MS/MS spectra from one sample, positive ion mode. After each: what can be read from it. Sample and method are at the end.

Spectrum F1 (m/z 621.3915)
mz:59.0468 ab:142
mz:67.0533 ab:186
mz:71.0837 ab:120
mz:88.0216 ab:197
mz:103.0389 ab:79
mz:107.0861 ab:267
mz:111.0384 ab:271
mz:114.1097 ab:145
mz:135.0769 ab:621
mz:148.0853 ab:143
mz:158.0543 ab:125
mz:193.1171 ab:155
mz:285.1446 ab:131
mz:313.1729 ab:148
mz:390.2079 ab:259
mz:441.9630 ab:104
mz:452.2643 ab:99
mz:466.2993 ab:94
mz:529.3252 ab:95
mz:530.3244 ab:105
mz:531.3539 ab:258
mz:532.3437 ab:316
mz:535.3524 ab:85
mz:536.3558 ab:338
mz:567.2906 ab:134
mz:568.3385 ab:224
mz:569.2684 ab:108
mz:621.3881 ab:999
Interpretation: Fragments with one fitting formula: 107.0861 C8H11+, 103.0389 C4H7O3+. RT 6.2 min.

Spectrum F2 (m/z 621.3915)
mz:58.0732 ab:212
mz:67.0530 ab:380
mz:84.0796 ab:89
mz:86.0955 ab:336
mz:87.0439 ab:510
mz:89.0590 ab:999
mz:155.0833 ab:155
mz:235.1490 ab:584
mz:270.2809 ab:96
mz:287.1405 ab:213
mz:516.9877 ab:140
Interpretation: Fragments with one fitting formula: 89.0590 C4H9O2+, 87.0439 C4H7O2+, 86.0955 C5H12N+. Possible markers: 89.0590 (polyethylene glycol unit), 86.0955 (leucine or isoleucine immonium). RT 6.2 min.

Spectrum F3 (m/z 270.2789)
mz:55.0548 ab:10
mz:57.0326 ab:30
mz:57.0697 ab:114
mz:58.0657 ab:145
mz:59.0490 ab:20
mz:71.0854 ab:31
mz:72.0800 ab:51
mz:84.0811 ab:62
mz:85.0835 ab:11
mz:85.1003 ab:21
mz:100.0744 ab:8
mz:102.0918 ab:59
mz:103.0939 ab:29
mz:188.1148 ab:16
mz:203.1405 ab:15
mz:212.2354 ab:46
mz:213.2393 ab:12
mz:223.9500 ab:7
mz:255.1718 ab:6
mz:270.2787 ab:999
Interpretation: C17H36NO+; most likely C17H36NO as [M]+. No structure assigned. RT 6.2 min.
Possible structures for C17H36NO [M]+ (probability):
- dodecyl-[(E)-3-hydroxyprop-1-enyl]-dimethylazanium, CCCCCCCCCCCC[N+](C)(C)C=CCO: 0.27
- dodecyl-dimethyl-(oxiran-2-ylmethyl)azanium, CCCCCCCCCCCC[N+](C)(C)CC1CO1: 0.10
- dodecyl-dimethyl-(2-oxopropyl)azanium, CCCCCCCCCCCC[N+](C)(C)CC(C)=O: 0.04
- not listed: 0.59
Assigned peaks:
- 270.2787 = C17H36NO+ precursor
- 102.0918 = C5H12NO+
- 85.1003 = C6H13+
- 84.0811 = C5H10N+
- 72.0800 = C4H10N+
- 71.0854 = C5H11+
- 59.0490 = C3H7O+
- 58.0657 = C3H8N+
- 57.0697 = C4H9+
- 57.0326 = C3H5O+
- 55.0548 = C4H7+

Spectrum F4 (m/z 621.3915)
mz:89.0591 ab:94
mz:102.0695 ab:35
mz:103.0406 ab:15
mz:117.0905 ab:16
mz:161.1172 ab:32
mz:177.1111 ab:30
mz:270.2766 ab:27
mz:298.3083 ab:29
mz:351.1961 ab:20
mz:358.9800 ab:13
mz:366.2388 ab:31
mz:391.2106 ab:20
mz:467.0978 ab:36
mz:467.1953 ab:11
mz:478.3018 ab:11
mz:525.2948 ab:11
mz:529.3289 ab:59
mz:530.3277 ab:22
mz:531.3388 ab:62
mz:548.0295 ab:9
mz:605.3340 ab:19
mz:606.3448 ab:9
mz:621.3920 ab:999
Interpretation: Losses from the precursor: C3H9NO2 to 530.3277. Fragments with one fitting formula: 161.1172 C8H17O3+, 89.0591 C4H9O2+. Possible markers: 89.0591 (polyethylene glycol unit). RT 6.2 min.

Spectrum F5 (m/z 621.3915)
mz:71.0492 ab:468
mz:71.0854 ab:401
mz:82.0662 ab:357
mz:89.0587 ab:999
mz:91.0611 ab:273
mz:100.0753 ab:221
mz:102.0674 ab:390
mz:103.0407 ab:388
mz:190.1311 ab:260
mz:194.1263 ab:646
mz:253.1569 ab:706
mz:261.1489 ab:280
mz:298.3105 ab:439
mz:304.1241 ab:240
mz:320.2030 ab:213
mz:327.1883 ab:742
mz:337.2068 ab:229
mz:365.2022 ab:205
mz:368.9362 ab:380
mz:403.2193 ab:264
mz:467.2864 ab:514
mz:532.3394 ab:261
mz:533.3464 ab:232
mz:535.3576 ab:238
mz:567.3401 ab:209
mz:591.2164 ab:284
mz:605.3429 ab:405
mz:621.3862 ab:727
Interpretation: Fragments with one fitting formula: 71.0854 C5H11+, 71.0492 C4H7O+. RT 6.2 min.

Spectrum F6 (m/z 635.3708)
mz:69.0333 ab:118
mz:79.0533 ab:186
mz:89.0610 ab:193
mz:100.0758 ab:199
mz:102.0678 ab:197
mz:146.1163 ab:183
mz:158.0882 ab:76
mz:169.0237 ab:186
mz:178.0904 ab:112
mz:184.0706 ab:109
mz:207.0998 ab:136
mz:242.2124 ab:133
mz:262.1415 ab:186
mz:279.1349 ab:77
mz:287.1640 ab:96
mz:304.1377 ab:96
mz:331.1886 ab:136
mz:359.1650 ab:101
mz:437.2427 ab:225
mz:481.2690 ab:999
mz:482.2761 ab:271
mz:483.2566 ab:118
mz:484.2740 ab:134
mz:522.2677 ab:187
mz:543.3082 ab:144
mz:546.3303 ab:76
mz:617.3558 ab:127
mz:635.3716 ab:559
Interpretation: Fragments with one fitting formula: 169.0237 C6H5N2O4+, 100.0758 C5H10NO+. RT 6.2 min.

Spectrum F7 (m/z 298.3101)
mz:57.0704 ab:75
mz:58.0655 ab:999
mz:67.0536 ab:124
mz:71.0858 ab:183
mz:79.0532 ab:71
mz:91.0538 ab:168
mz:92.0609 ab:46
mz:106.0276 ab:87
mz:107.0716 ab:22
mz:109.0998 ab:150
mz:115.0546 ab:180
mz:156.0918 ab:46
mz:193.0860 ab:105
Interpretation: C19H40NO+; most likely C19H39NO as [M+H]+. No structure assigned. RT 6.2 min.
Assigned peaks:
- 79.0532 = C6H7+
- 71.0858 = C5H11+
- 67.0536 = C5H7+
- 58.0655 = C3H8N+
- 57.0704 = C4H9+

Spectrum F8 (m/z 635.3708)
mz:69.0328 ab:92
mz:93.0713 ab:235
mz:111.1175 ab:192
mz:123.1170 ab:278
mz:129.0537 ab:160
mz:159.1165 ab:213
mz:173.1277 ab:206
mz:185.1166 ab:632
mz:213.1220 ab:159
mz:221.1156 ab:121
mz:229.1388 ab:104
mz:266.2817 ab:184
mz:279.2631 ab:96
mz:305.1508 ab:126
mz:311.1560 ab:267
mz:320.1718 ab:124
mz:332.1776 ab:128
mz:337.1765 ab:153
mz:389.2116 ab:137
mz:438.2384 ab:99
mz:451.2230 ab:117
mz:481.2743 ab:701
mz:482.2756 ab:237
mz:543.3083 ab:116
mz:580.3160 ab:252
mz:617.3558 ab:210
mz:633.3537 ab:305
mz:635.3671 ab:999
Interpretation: Fragments with one fitting formula: 159.1165 C12H15+, 123.1170 C9H15+, 111.1175 C8H15+. RT 6.3 min.

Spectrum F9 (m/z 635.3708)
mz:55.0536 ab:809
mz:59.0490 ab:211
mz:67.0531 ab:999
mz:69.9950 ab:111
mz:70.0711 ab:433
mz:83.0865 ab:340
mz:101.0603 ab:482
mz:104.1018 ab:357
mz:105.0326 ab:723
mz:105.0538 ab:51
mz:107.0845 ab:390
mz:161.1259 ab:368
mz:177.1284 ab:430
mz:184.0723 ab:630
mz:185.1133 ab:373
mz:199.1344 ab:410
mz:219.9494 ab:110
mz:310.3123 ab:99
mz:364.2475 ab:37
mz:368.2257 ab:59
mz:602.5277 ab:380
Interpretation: Fragments with one fitting formula: 105.0538 C4H9O3+, 101.0603 C5H9O2+, 59.0490 C3H7O+, 55.0536 C4H7+. RT 6.3 min.

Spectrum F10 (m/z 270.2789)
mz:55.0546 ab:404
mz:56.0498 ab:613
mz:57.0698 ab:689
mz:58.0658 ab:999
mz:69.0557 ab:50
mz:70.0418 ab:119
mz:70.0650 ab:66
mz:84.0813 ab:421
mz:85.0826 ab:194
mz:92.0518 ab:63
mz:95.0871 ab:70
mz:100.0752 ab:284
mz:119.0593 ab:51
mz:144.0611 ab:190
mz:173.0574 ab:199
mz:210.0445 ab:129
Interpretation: C17H36NO+; most likely C17H35NO as [M+H]+. No structure assigned. RT 6.3 min.
Assigned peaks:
- 100.0752 = C5H10NO+
- 84.0813 = C5H10N+
- 70.0650 = C4H8N+
- 58.0658 = C3H8N+
- 57.0698 = C4H9+
- 56.0498 = C3H6N+
- 55.0546 = C4H7+

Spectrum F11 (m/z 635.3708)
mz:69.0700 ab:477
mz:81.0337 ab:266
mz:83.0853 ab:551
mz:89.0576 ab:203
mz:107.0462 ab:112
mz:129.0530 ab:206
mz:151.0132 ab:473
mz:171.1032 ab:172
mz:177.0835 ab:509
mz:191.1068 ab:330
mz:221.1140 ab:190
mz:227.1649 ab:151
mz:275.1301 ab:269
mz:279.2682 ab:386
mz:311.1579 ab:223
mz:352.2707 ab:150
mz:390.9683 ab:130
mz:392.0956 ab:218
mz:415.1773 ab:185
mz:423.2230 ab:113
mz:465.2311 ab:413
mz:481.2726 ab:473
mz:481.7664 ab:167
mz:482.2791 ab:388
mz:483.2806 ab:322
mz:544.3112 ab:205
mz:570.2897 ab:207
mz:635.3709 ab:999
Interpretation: Fragments with one fitting formula: 83.0853 C6H11+, 81.0337 C5H5O+, 69.0700 C5H9+. RT 6.3 min.

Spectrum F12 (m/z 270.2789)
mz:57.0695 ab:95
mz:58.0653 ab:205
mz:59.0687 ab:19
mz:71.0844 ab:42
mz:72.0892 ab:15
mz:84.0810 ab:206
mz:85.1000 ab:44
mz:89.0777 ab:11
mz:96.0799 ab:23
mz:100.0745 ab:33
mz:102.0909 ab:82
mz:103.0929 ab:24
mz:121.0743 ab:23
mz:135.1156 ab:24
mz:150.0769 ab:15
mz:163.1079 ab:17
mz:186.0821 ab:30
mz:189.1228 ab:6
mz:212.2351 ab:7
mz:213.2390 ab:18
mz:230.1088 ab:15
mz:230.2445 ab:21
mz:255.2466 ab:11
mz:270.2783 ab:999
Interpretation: Tentatively 4-tridecylmorpholine, CCCCCCCCCCCCCN1CCOCC1 or a related isomer (C17H35NO, [M+H]+). This scan alone may not settle the call. RT 6.3 min.
Possible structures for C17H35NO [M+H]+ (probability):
- 4-tridecylmorpholine, CCCCCCCCCCCCCN1CCOCC1: 0.52
- not listed: 0.48
Assigned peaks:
- 270.2783 = C17H36NO+ precursor
- 102.0909 = C5H12NO+
- 96.0799 = C6H10N+
- 84.0810 = C5H10N+
- 58.0653 = C3H8N+
- 57.0695 = C4H9+

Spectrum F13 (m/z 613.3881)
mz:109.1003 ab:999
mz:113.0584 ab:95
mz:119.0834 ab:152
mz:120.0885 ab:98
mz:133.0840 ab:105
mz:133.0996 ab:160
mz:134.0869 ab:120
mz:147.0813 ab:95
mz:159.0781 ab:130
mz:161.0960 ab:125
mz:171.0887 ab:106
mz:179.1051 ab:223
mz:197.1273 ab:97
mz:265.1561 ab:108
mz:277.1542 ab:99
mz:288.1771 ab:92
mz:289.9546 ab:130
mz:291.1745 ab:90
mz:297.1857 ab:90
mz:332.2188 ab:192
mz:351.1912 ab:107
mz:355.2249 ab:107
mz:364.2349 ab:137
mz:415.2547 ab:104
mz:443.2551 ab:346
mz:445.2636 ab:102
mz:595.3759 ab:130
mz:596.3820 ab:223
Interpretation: Losses from the precursor: H2O to 595.3759. Fragments with one fitting formula: 109.1003 C8H13+. RT 6.3 min.

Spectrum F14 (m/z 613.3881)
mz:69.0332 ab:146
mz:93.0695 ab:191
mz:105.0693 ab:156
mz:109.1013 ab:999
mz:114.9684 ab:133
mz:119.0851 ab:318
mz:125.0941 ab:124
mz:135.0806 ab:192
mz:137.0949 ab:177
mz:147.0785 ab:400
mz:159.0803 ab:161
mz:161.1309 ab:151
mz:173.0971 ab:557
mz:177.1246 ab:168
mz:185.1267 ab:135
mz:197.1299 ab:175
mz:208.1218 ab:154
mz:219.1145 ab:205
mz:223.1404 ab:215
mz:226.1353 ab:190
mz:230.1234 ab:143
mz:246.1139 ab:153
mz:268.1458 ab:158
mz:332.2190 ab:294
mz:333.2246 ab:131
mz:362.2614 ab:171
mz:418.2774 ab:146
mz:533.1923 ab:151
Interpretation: Tentative composition C40H53O5+. RT 6.3 min.

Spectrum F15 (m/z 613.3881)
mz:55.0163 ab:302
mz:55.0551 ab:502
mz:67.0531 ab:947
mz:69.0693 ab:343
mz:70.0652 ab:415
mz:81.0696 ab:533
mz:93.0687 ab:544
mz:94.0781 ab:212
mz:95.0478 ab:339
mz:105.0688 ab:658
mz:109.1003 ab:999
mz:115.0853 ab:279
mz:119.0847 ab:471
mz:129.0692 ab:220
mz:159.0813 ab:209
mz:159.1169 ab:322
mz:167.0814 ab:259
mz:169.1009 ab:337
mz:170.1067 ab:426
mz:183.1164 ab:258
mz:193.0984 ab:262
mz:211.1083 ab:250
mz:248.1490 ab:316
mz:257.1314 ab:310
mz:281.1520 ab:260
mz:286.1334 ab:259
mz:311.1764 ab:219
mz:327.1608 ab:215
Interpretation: Fragments with one fitting formula: 169.1009 C13H13+, 159.1169 C12H15+, 129.0692 C10H9+, 119.0847 C9H11+, 109.1003 C8H13+, 81.0696 C6H9+, 70.0652 C4H8N+, 69.0693 C5H9+, 55.0551 C4H7+. Possible markers: 70.0652 (proline immonium). RT 6.3 min.

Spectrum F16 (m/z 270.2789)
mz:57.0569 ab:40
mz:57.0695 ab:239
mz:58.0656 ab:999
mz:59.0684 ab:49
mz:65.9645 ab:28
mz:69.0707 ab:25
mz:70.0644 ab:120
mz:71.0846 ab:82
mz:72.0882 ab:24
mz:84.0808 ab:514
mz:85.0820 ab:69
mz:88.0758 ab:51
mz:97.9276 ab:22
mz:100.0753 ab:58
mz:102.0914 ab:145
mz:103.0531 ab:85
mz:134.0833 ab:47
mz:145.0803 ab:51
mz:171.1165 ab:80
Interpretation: C17H36NO+; most likely C17H36NO as [M]+. No structure assigned. RT 6.3 min.
Possible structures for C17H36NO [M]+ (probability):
- dodecyl-[(E)-3-hydroxyprop-1-enyl]-dimethylazanium, CCCCCCCCCCCC[N+](C)(C)C=CCO: 0.27
- dodecyl-dimethyl-(oxiran-2-ylmethyl)azanium, CCCCCCCCCCCC[N+](C)(C)CC1CO1: 0.10
- dodecyl-dimethyl-(2-oxopropyl)azanium, CCCCCCCCCCCC[N+](C)(C)CC(C)=O: 0.04
- not listed: 0.59
Assigned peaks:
- 102.0914 = C5H12NO+
- 100.0753 = C5H10NO+
- 88.0758 = C4H10NO+
- 84.0808 = C5H10N+
- 71.0846 = C5H11+
- 70.0644 = C4H8N+
- 58.0656 = C3H8N+
- 57.0695 = C4H9+

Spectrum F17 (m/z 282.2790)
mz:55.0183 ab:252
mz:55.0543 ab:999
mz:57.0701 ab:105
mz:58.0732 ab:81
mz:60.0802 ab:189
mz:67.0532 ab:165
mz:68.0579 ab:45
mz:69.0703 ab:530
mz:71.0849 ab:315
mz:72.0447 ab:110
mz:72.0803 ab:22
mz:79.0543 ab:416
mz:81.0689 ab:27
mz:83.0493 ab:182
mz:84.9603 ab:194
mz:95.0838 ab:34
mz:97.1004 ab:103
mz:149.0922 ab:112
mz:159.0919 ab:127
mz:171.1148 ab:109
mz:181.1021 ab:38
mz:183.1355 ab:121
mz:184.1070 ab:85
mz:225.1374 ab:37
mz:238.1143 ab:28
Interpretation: C18H36NO+; most likely C18H35NO as [M+H]+. No structure assigned. RT 6.3 min.
Assigned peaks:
- 97.1004 = C7H13+
- 83.0493 = C5H7O+
- 79.0543 = C6H7+
- 72.0447 = C3H6NO+
- 71.0849 = C5H11+
- 69.0703 = C5H9+
- 67.0532 = C5H7+
- 60.0802 = C3H10N+
- 57.0701 = C4H9+
- 55.0543 = C4H7+
- 55.0183 = C3H3O+

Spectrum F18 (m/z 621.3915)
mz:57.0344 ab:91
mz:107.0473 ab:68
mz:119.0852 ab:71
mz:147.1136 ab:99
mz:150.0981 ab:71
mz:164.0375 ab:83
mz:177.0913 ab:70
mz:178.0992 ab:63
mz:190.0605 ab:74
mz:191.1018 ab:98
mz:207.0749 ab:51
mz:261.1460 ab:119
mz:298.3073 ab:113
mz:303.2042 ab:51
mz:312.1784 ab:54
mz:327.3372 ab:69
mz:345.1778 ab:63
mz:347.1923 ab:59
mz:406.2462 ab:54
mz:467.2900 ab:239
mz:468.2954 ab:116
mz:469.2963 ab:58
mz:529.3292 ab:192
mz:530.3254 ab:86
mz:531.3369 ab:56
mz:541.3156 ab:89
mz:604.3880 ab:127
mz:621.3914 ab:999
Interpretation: Losses from the precursor: C3H9NO2 to 530.3254. Fragments with one fitting formula: 119.0852 C9H11+. RT 6.3 min.

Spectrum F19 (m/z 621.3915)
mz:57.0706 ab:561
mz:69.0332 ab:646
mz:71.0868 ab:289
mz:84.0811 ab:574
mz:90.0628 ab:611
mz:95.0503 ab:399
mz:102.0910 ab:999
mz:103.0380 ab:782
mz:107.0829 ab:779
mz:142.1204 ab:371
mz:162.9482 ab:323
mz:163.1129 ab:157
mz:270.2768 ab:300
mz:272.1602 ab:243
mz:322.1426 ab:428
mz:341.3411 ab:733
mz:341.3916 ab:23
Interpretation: Fragments with one fitting formula: 103.0380 C4H7O3+, 84.0811 C5H10N+, 57.0706 C4H9+. Possible markers: 84.0811 (lysine or pipecolate immonium). RT 6.3 min.

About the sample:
Species: Tunicata
Acquired on: 6545 Q-TOF LC/MS
Preparation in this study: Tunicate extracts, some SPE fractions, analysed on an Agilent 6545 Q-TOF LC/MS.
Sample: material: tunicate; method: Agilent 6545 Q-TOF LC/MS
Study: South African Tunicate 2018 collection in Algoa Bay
